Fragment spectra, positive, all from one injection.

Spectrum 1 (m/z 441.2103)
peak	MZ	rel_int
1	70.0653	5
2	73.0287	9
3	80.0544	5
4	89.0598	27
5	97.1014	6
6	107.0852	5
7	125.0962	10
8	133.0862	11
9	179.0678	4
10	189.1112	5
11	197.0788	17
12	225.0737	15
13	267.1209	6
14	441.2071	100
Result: Fragments with one fitting formula: 133.0862 C6H13O3+, 125.0962 C8H13O+, 107.0852 C8H11+, 97.1014 C7H13+, 89.0598 C4H9O2+, 73.0287 C3H5O2+, 70.0653 C4H8N+. No confident formula. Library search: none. Elutes at 3.7 min.

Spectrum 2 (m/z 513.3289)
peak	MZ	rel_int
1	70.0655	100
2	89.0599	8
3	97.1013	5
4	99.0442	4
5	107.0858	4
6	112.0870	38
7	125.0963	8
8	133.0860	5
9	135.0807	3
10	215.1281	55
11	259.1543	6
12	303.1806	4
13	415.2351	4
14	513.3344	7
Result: Formula candidates: C25H45N4O7+ 0.54. If right, neutral C25H44N4O7, [M+H]+. Under C25H45N4O7+: assigned ions: 303.1806 C15H27O6+, 259.1543 C13H23O5+, 215.1281 C11H19O4+, 125.0963 C8H13O+, 112.0870 C5H10N3+, 97.1013 C7H13+, 70.0655 C4H8N+. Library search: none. Elutes at 3.9 min.

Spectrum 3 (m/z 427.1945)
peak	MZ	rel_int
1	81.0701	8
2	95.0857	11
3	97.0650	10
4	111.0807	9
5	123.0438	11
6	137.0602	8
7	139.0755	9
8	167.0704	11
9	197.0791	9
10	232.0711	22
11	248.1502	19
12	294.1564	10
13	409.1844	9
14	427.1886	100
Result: Losses from the precursor: H2O to 409.1844. Fragments with one fitting formula: 111.0807 C7H11O+, 97.0650 C6H9O+, 95.0857 C7H11+, 81.0701 C6H9+. No confident formula. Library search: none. Elutes at 3.5 min.

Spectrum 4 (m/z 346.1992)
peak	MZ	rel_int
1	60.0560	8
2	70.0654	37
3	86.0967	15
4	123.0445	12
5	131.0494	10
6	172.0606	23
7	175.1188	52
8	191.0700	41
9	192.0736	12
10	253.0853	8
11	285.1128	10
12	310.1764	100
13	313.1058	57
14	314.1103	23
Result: Fragments with one fitting formula: 123.0445 C7H7O2+, 86.0967 C5H12N+, 70.0654 C4H8N+. No confident formula. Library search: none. Elutes at 1.6 min.

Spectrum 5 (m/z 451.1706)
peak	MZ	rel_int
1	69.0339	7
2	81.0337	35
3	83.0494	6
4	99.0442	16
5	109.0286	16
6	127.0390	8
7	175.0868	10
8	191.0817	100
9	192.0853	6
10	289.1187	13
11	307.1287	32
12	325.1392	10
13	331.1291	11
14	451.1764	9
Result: Losses from the precursor: C6H10O5 to 289.1187. Formula candidates: C21H27N2O9+ 0.86. If right, neutral C21H26N2O9, [M+H]+. Under C21H27N2O9+: peaks explained: 331.1291 C17H19N2O5+, 325.1392 C15H21N2O6+, 307.1287 C15H19N2O5+, 289.1187 C15H17N2O4+, 191.0817 C10H11N2O2+, 175.0868 C10H11N2O+, 127.0390 C6H7O3+, 109.0286 C6H5O2+, 99.0442 C5H7O2+, 83.0494 C5H7O+, 81.0337 C5H5O+, 69.0339 C4H5O+. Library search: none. Elutes at 3.0 min.

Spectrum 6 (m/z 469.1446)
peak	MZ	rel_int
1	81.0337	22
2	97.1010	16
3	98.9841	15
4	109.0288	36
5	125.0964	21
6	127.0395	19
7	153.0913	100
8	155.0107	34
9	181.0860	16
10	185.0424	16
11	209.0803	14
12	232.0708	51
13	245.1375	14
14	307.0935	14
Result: Losses from the precursor: C6H10O5 to 307.0935. Fragments with one fitting formula: 127.0395 C6H7O3+, 125.0964 C8H13O+, 109.0288 C6H5O2+, 97.1010 C7H13+, 81.0337 C5H5O+. Formula candidates: C23H26NaO9+ 0.13. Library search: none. Elutes at 2.4 min.

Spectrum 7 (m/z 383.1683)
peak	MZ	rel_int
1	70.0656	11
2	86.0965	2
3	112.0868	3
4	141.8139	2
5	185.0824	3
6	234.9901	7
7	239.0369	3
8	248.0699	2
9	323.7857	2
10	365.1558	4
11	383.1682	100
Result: Fragments with one fitting formula: 112.0868 C5H10N3+, 86.0965 C5H12N+, 70.0656 C4H8N+. No confident formula. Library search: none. Elutes at 2.2 min.

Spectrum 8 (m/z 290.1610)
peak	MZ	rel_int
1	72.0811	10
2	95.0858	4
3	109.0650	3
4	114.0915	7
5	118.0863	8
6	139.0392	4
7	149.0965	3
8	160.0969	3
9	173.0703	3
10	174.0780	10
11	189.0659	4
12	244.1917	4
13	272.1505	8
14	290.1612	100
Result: Losses from the precursor: H2O to 272.1505. Fragments with one fitting formula: 118.0863 C5H12NO2+, 114.0915 C6H12NO+, 109.0650 C7H9O+, 95.0858 C7H11+, 72.0811 C4H10N+. No confident formula. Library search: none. Elutes at 2.8 min.

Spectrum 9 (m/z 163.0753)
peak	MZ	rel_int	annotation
1	69.0702	5
2	91.0543	5	C7H7+ loss of C3H4O2
3	93.0700	10	C7H9+ loss of C3H2O2
4	103.0543	28	C8H7+ loss of C2H4O2
5	105.0336	28	C7H5O+ loss of C3H6O
6	105.0700	6	C8H9+ loss of C2H2O2
7	107.0856	19	C8H11+ loss of C2O2
8	121.1013	22
9	131.0493	40	C9H7O+ loss of CH4O
10	135.0805	32	C9H11O+ loss of CO
11	135.1168	7
12	136.0758	100
13	145.1013	5
14	163.0755	54	C10H11O2+ precursor
Result: The ion is C10H11O2+. Estimated probability 1.00. Elutes at 3.1 min.

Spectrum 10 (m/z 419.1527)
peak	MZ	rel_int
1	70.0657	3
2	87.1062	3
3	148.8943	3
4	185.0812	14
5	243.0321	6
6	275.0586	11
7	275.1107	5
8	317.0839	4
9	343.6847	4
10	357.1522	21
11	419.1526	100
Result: Fragments with one fitting formula: 70.0657 C4H8N+. No confident formula. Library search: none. Elutes at 1.9 min.

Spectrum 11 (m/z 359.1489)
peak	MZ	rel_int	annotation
1	57.0340	65	C3H5O+
2	83.0858	30	C6H11+
3	87.0442	82	C4H7O2+
4	97.1014	77	C7H13+
5	107.0858	34	C8H11+
6	115.0392	51	C5H7O3+
7	125.0964	100	C8H13O+
8	137.0600	47	C8H9O2+
9	151.0393	49	C8H7O3+
10	161.0598	32	C10H9O2+
11	189.1123	67	C9H17O4+
12	227.1268	28
13	295.0706	37
14	327.1230	33	C19H19O5+ loss of CH4O
Result: Ion formula probably C20H23O6+. Estimated probability 0.83. Elutes at 3.6 min.

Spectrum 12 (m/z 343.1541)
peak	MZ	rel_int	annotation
1	69.0339	4	C4H5O+
2	81.0338	15	C5H5O+
3	85.0286	5	C4H5O2+
4	99.0443	3
5	109.0286	7	C6H5O2+
6	140.0470	8
7	155.0706	7	C8H11O3+
8	167.0706	4
9	175.0753	3
10	181.0498	100	C9H9O4+
11	182.0532	5
12	189.0913	11	C12H13O2+
13	199.0601	4
14	325.0921	9
Result: Ion formula probably C20H23O5+. Estimated probability 0.69. Elutes at 3.0 min.

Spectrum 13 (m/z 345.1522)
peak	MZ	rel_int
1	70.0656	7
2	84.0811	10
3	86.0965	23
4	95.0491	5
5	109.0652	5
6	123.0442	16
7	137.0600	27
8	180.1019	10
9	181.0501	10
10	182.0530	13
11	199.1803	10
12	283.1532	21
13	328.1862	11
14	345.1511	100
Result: Fragments with one fitting formula: 123.0442 C7H7O2+, 109.0652 C7H9O+, 95.0491 C6H7O+, 86.0965 C5H12N+, 84.0811 C5H10N+, 70.0656 C4H8N+. No confident formula. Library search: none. Elutes at 2.7 min.

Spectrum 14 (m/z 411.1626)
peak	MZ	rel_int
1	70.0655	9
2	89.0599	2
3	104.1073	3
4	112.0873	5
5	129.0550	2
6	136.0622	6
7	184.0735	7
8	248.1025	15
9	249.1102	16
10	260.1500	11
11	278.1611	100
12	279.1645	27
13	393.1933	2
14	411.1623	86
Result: Likely formula C18H28O9 ([M+Na]+, ion C18H28NaO9+). Elutes at 2.5 min.

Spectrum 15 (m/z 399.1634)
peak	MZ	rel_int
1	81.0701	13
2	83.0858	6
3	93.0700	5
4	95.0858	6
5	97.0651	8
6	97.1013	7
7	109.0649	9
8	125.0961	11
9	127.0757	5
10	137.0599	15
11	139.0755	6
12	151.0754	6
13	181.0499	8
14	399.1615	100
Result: Fragments with one fitting formula: 127.0757 C7H11O2+, 109.0649 C7H9O+, 97.1013 C7H13+, 97.0651 C6H9O+, 95.0858 C7H11+, 93.0700 C7H9+, 83.0858 C6H11+, 81.0701 C6H9+. No confident formula. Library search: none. Elutes at 3.7 min.

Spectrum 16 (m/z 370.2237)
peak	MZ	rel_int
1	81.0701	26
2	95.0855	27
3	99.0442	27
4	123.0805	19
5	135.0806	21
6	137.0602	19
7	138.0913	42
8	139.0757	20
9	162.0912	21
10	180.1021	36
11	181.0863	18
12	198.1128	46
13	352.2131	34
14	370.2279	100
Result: Losses from the precursor: H2O to 352.2131. Formula candidates: C19H32NO6+ 0.84. Under C19H32NO6+: assigned ions: 352.2131 C19H30NO5+, 198.1128 C10H16NO3+, 181.0863 C10H13O3+, 180.1021 C10H14NO2+, 162.0912 C10H12NO+, 139.0757 C8H11O2+, 138.0913 C8H12NO+, 137.0602 C8H9O2+, 135.0806 C9H11O+, 123.0805 C8H11O+, 99.0442 C5H7O2+, 95.0855 C7H11+, 81.0701 C6H9+. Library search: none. Elutes at 4.0 min.

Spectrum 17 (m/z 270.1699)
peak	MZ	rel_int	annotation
1	70.0655	11	C4H8N+
2	83.0494	14	C5H7O+
3	95.0855	10	C7H11+
4	112.0760	14	C6H10NO+
5	125.0599	15	C7H9O2+
6	127.0755	14	C7H11O2+
7	165.0702	18
8	166.1230	10	C10H16NO+
9	183.0808	17
10	184.1336	10	C10H18NO2+ loss of C4H6O2
11	194.1177	11	C11H16NO2+ loss of C3H8O2
12	211.0757	18
13	252.1593	21	C14H22NO3+ loss of H2O
14	270.1709	100	C14H24NO4+ precursor
Result: Ion formula probably C14H24NO4+. Estimated probability 0.79. Elutes at 3.3 min.

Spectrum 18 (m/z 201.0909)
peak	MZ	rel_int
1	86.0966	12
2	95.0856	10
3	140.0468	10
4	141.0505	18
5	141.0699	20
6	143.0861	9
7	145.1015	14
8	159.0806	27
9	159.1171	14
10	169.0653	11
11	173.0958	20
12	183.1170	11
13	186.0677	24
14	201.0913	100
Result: Losses from the precursor: CO to 173.0958, CH4O to 169.0653, C2H2O to 159.0806, C2H4O2 to 141.0699. Fragments with one fitting formula: 145.1015 C11H13+, 143.0861 C11H11+, 141.0699 C11H9+, 95.0856 C7H11+, 86.0966 C5H12N+. No confident formula. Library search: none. Elutes at 2.8 min.

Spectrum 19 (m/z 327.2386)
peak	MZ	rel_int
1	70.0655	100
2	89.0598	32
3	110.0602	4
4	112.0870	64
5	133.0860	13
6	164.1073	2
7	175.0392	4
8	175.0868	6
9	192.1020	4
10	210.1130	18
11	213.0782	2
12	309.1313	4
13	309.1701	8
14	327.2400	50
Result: Fragments with one fitting formula: 112.0870 C5H10N3+, 89.0598 C4H9O2+, 70.0655 C4H8N+. No confident formula. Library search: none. Elutes at 2.3 min.

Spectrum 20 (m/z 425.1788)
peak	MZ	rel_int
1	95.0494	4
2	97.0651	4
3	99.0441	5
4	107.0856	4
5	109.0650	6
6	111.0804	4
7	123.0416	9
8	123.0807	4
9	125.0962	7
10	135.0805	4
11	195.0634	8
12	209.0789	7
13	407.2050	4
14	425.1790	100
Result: Fragments with one fitting formula: 135.0805 C9H11O+, 125.0962 C8H13O+, 123.0807 C8H11O+, 109.0650 C7H9O+, 107.0856 C8H11+, 99.0441 C5H7O2+, 97.0651 C6H9O+, 95.0494 C6H7O+. No confident formula. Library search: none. Elutes at 3.8 min.

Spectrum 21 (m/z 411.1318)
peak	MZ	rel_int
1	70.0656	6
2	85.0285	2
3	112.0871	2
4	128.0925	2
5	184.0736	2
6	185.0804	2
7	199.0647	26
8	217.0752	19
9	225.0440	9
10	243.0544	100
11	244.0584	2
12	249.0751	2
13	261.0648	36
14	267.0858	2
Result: Reads as metal adduct ion. Estimated probability 0.69. Elutes at 2.1 min.

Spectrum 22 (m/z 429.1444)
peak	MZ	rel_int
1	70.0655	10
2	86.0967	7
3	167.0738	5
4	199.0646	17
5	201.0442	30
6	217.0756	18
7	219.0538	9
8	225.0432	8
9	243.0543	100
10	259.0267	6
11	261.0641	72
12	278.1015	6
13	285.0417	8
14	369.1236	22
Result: Losses from the precursor: C2H4O2 to 369.1236. Fragments with one fitting formula: 86.0967 C5H12N+, 70.0655 C4H8N+. No confident formula. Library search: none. Elutes at 2.1 min.

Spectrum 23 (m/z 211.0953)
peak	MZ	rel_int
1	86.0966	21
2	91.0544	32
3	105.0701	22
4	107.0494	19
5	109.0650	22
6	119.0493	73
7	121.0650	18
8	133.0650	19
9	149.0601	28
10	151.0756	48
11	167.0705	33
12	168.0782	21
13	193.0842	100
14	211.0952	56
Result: Losses from the precursor: H2O to 193.0842, C2H4O2 to 151.0756. Fragments with one fitting formula: 121.0650 C8H9O+, 109.0650 C7H9O+, 107.0494 C7H7O+, 105.0701 C8H9+, 91.0544 C7H7+. No confident formula. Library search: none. Elutes at 2.5 min.

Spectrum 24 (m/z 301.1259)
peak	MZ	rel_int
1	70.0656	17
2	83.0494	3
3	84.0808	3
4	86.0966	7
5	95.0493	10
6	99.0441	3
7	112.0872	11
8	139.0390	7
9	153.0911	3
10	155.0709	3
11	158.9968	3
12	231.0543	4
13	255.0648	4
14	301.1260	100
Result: Fragments with one fitting formula: 99.0441 C5H7O2+, 95.0493 C6H7O+, 86.0966 C5H12N+, 84.0808 C5H10N+, 83.0494 C5H7O+, 70.0656 C4H8N+. No confident formula. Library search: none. Elutes at 2.3 min.

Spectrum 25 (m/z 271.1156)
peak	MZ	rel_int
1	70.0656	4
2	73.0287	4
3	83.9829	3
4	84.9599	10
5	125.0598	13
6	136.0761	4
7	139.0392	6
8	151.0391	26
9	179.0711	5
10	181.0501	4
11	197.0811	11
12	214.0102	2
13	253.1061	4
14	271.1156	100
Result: Losses from the precursor: H2O to 253.1061. Fragments with one fitting formula: 136.0761 C8H10NO+, 73.0287 C3H5O2+, 70.0656 C4H8N+. No confident formula. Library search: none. Elutes at 1.6 min.

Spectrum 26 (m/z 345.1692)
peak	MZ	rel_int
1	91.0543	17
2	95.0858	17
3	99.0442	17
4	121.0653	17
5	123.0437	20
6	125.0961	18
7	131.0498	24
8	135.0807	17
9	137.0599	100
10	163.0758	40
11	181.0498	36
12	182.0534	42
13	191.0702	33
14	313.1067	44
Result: Fragments with one fitting formula: 135.0807 C9H11O+, 121.0653 C8H9O+, 99.0442 C5H7O2+, 95.0858 C7H11+, 91.0543 C7H7+. No confident formula. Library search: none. Elutes at 3.1 min.

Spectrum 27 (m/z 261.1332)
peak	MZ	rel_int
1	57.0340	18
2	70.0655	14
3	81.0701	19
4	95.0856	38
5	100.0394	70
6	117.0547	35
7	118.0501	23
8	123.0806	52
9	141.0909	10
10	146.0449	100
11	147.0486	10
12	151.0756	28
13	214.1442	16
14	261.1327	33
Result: Losses from the precursor: C6H12O6 to 81.0701. Fragments with one fitting formula: 123.0806 C8H11O+, 117.0547 C5H9O3+, 100.0394 C4H6NO2+, 95.0856 C7H11+, 81.0701 C6H9+, 70.0655 C4H8N+, 57.0340 C3H5O+. No confident formula. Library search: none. Elutes at 2.3 min.

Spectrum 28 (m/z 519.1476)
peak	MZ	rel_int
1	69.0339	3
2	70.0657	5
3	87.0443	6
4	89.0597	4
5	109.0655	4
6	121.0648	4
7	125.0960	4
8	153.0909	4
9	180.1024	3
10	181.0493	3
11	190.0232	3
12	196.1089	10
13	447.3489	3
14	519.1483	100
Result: Fragments with one fitting formula: 109.0655 C7H9O+, 89.0597 C4H9O2+, 87.0443 C4H7O2+, 70.0657 C4H8N+, 69.0339 C4H5O+. Formula candidates: C20H27N2O14+ 0.12. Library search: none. Elutes at 3.5 min.

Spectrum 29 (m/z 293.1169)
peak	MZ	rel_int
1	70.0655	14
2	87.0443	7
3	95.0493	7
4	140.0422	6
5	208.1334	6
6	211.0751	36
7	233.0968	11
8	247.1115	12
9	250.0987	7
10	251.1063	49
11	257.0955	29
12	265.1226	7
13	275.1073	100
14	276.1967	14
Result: Losses from the precursor: H2O to 275.1073, 2 H2O to 257.0955, C2H2O to 251.1063, CH2O2 to 247.1115. Fragments with one fitting formula: 95.0493 C6H7O+, 87.0443 C4H7O2+, 70.0655 C4H8N+. Formula candidates: C11H21N2O5S+ 0.28. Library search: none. Elutes at 2.3 min.

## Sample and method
Organism or sample type: Homo sapiens
Acquired on: Q Exactive
Swab type: S3
Material: feces
Method: C18 RP-UHPLC Q Exactive positive
Extract: 50% ethanol
Study: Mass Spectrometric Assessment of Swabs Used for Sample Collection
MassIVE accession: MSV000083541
